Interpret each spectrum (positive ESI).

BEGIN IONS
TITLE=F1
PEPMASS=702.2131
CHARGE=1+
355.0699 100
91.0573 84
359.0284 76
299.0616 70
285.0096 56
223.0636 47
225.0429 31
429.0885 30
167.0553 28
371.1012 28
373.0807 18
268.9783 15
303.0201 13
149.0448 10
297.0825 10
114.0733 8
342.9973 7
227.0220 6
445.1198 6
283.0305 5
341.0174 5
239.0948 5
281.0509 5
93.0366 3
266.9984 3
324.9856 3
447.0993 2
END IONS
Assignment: Likely siloxane background ion. (p = 0.95). Eluted at 12.0 min.

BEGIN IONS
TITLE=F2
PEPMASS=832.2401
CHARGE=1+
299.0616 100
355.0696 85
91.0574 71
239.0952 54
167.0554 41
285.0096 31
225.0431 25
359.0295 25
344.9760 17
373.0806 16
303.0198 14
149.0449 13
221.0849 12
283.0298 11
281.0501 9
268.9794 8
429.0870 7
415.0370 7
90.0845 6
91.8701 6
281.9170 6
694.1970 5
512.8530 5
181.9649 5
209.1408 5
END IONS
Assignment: Likely siloxane background ion. (p = 0.95). Eluted at 12.1 min.

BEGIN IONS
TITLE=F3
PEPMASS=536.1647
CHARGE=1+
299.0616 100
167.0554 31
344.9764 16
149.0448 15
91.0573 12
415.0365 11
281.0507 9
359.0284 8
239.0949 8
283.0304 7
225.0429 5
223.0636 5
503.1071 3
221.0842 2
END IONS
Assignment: Likely siloxane background ion. (p = 0.95). Eluted at 12.0 min.

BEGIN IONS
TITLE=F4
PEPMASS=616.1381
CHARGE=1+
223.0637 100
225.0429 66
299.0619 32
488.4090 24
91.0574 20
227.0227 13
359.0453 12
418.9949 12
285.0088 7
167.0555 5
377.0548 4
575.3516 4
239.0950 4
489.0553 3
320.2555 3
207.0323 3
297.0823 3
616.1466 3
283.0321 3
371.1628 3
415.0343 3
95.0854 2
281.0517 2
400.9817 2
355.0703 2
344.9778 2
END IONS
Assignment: Likely siloxane background ion. (p = 0.95). Eluted at 11.9 min.

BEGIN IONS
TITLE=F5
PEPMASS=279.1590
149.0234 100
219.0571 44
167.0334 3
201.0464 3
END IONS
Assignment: Likely Dibutyl phthalate, CCCCOC(=O)c1ccccc1C(=O)OCCCC or a close isomer (C16H22O4, [M+H]+). Likely class: Benzene and substituted derivatives. (p = 0.81). Eluted at 11.9 min.
Ranked candidates for C16H22O4 [M+H]+: Dibutyl phthalate, CCCCOC(=O)c1ccccc1C(=O)OCCCC: 81% | Diisobutyl phthalate, CC(C)COC(=O)c1ccccc1C(=O)OCC(C)C: 6% | not listed: 13%
Annotated peaks: 149.0234 C8H5O3+

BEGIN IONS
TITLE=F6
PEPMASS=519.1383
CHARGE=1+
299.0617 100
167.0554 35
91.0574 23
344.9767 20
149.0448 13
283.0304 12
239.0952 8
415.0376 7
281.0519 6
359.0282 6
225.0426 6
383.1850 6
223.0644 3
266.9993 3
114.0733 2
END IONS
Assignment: Likely siloxane background ion. (p = 0.95). Eluted at 12.0 min.

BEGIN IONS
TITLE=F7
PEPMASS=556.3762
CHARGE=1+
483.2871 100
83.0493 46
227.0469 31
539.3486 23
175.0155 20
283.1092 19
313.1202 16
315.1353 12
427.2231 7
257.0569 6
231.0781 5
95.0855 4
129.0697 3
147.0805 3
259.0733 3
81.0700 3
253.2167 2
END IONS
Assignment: Losses from the precursor: NH3 to 539.3486. Formula candidates: C30H55NO6P+ (100% of fragment height). Under C30H55NO6P+: peaks explained: 539.3486 C30H52O6P+, 483.2871 C26H44O6P+, 427.2231 C22H36O6P+, 315.1353 C15H24O5P+, 313.1202 C15H22O5P+, 283.1092 C14H20O4P+, 257.0569 C11H14O5P+, 231.0781 C10H16O4P+, 227.0469 C10H12O4P+, 175.0155 C6H8O4P+, 83.0493 C5H7O+. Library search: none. Eluted at 11.9 min.

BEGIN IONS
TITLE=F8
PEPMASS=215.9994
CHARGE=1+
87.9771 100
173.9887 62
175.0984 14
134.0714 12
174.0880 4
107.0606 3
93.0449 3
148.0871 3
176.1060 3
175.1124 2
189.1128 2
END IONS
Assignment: Losses from the precursor: C2H2O to 173.9887. No formula scored well. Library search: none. Eluted at 12.2 min.

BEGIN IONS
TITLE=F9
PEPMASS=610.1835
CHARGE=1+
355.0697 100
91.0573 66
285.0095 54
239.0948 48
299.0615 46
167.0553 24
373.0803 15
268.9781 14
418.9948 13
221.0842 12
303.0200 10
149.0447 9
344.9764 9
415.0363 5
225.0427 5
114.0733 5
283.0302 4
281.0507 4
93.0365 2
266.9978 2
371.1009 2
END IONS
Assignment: Likely siloxane background ion. (p = 0.95). Eluted at 12.0 min.

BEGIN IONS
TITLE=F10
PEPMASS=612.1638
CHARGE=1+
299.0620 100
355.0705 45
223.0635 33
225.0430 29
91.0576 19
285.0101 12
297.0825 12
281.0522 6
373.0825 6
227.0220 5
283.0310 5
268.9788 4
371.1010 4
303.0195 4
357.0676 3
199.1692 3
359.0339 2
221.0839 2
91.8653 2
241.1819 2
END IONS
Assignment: Likely siloxane background ion. (p = 0.95). Eluted at 12.4 min.

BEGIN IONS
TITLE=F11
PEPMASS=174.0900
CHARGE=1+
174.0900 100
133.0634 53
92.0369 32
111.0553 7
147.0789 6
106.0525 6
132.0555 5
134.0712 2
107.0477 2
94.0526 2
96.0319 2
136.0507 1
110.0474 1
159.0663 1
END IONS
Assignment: Losses from the precursor: HCN to 147.0789. Small ions: 132.0555 C7H6N3+. No formula scored well. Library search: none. Eluted at 12.2 min.

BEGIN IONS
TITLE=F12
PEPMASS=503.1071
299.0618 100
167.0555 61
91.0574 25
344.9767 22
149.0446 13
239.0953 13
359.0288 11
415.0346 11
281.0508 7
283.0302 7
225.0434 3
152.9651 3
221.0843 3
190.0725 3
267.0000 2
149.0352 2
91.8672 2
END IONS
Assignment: Likely siloxane background ion. (p = 0.95). Eluted at 12.1 min.

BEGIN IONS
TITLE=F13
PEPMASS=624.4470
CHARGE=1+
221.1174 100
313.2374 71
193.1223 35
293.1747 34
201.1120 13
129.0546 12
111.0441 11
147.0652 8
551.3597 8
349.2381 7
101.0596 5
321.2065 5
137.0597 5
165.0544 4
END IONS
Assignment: Ion formula probably C35H62NO8+. (p = 0.51). Eluted at 11.8 min.
Annotated peaks: 551.3597 C31H51O8+ (C4H11N lost) | 349.2381 C21H33O4+ | 321.2065 C19H29O4+ | 313.2374 C18H33O4+ | 293.1747 C17H25O4+ | 221.1174 C13H17O3+ | 201.1120 C10H17O4+ | 193.1223 C12H17O2+ | 165.0544 C9H9O3+ | 147.0652 C6H11O4+ | 137.0597 C8H9O2+ | 129.0546 C6H9O3+ | 111.0441 C6H7O2+ | 101.0596 C5H9O2+

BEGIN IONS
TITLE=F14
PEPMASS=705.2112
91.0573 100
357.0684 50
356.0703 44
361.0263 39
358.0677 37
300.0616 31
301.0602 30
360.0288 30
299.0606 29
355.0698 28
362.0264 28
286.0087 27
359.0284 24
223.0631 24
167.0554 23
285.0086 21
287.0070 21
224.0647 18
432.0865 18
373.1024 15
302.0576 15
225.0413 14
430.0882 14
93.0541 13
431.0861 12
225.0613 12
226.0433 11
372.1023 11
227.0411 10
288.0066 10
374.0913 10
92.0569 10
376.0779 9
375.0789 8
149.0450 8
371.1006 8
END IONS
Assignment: Small ions: 93.0541 C3H9O3+. No formula scored well. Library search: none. Eluted at 12.0 min.

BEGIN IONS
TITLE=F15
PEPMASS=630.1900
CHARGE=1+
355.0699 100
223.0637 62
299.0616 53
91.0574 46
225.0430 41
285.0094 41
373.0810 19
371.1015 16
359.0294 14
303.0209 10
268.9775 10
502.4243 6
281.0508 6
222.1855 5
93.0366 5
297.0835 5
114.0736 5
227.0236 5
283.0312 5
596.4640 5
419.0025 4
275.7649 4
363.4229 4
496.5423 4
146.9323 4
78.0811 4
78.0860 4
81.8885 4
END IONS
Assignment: Likely siloxane background ion. (p = 0.95). Eluted at 12.1 min.

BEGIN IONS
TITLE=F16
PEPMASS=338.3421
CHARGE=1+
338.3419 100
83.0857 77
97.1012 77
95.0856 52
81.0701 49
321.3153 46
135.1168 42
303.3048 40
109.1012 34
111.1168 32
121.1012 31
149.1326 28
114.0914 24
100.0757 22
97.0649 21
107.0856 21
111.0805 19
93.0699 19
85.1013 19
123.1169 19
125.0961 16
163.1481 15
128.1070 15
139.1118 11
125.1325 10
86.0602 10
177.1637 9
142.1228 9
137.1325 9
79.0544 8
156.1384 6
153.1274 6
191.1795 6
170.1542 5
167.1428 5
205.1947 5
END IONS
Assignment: Likely formula C22H43NO ([M+H]+, ion C22H44NO+). (p = 0.98). Eluted at 12.4 min.
Annotated peaks: 338.3419 C22H44NO+ (precursor) | 321.3153 C22H41O+ (NH3 lost) | 303.3048 C22H39+ (H2O + NH3 lost) | 177.1637 C13H21+ | 170.1542 C10H20NO+ | 167.1428 C11H19O+ | 163.1481 C12H19+ | 156.1384 C9H18NO+ | 153.1274 C10H17O+ | 149.1326 C11H17+ | 142.1228 C8H16NO+ | 139.1118 C9H15O+ | 137.1325 C10H17+ | 135.1168 C10H15+ | 128.1070 C7H14NO+ | 125.1325 C9H17+ | 125.0961 C8H13O+ | 123.1169 C9H15+ | 121.1012 C9H13+ | 114.0914 C6H12NO+ | 111.1168 C8H15+ | 111.0805 C7H11O+ | 109.1012 C8H13+ | 107.0856 C8H11+ | 100.0757 C5H10NO+ | 97.1012 C7H13+ | 97.0649 C6H9O+ | 95.0856 C7H11+ | 93.0699 C7H9+ | 86.0602 C4H8NO+ | 85.1013 C6H13+ | 83.0857 C6H11+ | 81.0701 C6H9+ | 79.0544 C6H7+

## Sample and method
Source given for the study: environmental samples
Acquired on: Q Exactive
Preparation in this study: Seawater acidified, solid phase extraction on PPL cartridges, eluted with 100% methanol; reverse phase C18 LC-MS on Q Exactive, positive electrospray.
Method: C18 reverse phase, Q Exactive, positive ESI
Extract: solid phase extraction (PPL), methanol
Material: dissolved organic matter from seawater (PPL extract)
Project: Lab ETNP 2017 and 2018
Accession: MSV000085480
